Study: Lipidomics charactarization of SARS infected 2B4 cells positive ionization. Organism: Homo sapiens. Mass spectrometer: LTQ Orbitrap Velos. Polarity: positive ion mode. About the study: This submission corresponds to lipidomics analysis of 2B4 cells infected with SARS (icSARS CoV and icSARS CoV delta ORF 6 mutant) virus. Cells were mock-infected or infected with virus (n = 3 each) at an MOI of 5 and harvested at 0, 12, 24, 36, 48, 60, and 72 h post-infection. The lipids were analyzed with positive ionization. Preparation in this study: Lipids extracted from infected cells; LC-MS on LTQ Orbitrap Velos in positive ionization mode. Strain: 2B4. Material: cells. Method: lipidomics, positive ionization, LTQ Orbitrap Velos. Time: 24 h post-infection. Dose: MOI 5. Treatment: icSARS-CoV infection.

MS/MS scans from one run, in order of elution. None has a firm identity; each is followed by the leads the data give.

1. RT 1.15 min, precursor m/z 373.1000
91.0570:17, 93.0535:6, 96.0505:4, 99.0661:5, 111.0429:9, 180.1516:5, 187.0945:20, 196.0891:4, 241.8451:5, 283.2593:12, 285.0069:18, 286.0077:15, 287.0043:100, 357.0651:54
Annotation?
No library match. No confident formula. Fragments with one fitting formula: 111.0429 C6H7O2+, 93.0535 C3H9O3+.

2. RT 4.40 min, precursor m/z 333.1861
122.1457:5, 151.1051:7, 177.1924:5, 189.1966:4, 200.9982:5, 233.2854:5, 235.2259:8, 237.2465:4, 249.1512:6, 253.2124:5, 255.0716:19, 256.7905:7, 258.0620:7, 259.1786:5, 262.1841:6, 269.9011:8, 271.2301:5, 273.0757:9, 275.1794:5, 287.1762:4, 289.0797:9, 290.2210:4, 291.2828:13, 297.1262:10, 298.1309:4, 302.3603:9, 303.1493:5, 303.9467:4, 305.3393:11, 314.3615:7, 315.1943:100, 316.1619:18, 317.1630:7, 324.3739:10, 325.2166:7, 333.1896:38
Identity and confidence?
Ion formula probably C14H30NaO7+. This ion alone may not settle the call.

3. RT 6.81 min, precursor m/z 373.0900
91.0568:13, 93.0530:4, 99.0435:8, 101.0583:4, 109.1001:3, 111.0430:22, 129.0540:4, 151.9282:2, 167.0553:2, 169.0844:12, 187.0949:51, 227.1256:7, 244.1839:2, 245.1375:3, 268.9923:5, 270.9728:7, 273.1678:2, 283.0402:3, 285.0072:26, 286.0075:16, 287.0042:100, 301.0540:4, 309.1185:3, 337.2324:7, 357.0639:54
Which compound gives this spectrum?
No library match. No confident formula. Fragments with one fitting formula: 111.0430 C6H7O2+, 99.0435 C5H7O2+.

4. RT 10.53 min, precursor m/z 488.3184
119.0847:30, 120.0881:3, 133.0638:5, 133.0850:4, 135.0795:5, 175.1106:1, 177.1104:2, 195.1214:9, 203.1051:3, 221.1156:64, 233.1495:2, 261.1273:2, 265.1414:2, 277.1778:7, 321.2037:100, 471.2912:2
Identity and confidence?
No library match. No confident formula. Fragments with one fitting formula: 135.0795 C9H11O+, 119.0847 C9H11+.

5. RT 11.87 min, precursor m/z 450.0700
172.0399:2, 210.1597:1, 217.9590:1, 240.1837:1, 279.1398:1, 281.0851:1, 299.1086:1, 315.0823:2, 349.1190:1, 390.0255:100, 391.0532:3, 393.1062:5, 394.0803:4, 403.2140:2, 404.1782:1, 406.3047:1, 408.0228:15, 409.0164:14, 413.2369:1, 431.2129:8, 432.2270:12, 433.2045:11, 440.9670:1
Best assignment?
Ion formula probably C19H18Cl2N5O4+. This scan alone may not settle the call.

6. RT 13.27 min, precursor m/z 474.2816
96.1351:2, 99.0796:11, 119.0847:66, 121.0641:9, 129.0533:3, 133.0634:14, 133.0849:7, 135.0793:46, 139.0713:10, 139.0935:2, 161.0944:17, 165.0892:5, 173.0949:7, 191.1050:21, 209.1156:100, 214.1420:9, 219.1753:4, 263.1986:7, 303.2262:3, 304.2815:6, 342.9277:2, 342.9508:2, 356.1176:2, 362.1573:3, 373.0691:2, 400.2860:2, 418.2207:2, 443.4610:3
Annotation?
C27H40NO6+; most likely C27H36O6 as [M+NH4]+. No structure assigned. Likely class: Benzene and substituted derivatives. Confidence 0.85.
Peaks: 263.1986 C17H27O2+ | 214.1420 C11H20NO3+ | 209.1156 C12H17O3+ | 191.1050 C12H15O2+ | 173.0949 C12H13O+ | 165.0892 C10H13O2+ | 161.0944 C11H13O+ | 135.0793 C9H11O+ | 133.0634 C9H9O+ | 121.0641 C8H9O+ | 119.0847 C9H11+ | 99.0796 C6H11O+

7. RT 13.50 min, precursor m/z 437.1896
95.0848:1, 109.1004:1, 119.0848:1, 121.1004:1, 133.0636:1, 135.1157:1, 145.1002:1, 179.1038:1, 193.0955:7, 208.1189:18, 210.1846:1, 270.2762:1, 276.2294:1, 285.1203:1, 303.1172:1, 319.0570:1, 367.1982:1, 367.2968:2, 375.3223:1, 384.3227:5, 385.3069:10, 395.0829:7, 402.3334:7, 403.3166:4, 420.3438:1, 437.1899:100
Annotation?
Ion formula probably C24H30NaO6+. This scan alone may not settle the call.

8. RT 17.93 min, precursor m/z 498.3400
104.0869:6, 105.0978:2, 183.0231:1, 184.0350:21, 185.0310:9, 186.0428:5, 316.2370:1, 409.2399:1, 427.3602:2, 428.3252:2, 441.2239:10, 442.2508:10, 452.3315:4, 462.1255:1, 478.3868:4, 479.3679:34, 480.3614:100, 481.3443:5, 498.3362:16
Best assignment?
Ion formula probably C27H48NO7+. This scan alone may not settle the call. Much of the strong signal is not assigned to this ion.

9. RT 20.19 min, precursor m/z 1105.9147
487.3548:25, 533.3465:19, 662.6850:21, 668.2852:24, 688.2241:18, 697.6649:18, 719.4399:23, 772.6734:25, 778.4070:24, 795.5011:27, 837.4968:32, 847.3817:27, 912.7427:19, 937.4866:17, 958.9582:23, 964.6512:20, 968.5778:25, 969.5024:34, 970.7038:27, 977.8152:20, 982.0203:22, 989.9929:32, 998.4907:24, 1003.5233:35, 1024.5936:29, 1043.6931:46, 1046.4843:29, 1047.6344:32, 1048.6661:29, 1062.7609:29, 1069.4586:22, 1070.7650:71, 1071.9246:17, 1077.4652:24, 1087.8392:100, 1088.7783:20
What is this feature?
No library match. No confident formula. Neutral losses: H2S to 1071.9246.

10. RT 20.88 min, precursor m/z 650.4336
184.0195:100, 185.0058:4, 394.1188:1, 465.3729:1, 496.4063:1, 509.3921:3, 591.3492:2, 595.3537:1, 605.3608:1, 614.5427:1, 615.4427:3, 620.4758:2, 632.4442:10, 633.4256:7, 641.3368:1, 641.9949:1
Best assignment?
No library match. Ranked ion formulas (unconfirmed): C33H65NO9P+, score 0.36.

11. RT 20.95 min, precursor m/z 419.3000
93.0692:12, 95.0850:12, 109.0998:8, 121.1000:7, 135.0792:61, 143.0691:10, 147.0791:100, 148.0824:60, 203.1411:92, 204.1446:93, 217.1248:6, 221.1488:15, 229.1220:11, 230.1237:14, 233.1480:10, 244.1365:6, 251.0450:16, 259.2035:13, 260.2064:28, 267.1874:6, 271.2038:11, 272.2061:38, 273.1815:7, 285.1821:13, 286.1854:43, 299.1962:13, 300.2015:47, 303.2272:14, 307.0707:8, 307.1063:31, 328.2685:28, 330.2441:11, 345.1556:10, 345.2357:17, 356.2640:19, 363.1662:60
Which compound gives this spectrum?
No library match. No confident formula. Fragments with one fitting formula: 143.0691 C7H11O3+, 135.0792 C9H11O+, 121.1000 C9H13+, 109.0998 C8H13+, 95.0850 C7H11+, 93.0692 C7H9+.

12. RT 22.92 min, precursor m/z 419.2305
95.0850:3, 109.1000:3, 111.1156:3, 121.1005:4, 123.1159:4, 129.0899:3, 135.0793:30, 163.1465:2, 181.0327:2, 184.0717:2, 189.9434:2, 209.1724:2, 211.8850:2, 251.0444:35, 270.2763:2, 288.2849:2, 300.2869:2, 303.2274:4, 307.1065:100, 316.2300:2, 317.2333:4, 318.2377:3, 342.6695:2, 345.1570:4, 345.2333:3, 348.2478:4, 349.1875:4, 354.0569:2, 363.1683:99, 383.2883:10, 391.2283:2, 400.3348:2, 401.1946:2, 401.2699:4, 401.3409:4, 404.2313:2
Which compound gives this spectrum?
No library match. No confident formula. Neutral losses: C4H8 to 363.1683. Fragments with one fitting formula: 135.0793 C9H11O+.

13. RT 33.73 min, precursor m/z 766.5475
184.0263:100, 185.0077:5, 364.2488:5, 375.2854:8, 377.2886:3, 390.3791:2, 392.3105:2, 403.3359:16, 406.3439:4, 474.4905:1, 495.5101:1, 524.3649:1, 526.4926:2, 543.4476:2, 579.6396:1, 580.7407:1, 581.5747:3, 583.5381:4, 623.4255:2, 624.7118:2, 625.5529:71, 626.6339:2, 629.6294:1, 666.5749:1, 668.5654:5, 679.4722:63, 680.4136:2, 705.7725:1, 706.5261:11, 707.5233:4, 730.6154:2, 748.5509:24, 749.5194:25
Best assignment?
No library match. No confident formula. Neutral losses: NH3 to 749.5194, C2H4O2 to 706.5261.

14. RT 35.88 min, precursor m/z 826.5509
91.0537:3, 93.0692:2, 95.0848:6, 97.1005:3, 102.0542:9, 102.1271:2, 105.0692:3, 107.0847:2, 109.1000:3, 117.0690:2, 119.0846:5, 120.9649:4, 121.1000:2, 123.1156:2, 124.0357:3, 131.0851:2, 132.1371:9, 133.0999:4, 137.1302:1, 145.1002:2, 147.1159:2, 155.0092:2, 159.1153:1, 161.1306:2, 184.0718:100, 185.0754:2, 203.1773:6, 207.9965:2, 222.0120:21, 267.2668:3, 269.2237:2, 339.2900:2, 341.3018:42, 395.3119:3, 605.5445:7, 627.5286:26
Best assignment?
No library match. No confident formula. Fragments with one fitting formula: 132.1371 C7H18NO+, 102.0542 C4H8NO2+, 95.0848 C7H11+.

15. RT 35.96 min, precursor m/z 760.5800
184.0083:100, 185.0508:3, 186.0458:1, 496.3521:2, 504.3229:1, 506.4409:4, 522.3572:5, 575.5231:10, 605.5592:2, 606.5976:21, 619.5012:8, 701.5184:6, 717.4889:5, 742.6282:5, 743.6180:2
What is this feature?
Ion formula probably C42H83NO8P+. This scan alone may not settle the call.

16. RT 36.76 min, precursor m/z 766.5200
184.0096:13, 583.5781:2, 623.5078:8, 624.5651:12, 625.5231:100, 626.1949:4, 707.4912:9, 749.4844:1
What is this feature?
Ion formula probably C43H75NO8P+. What was isolated is the M+2 isotope of that ion.
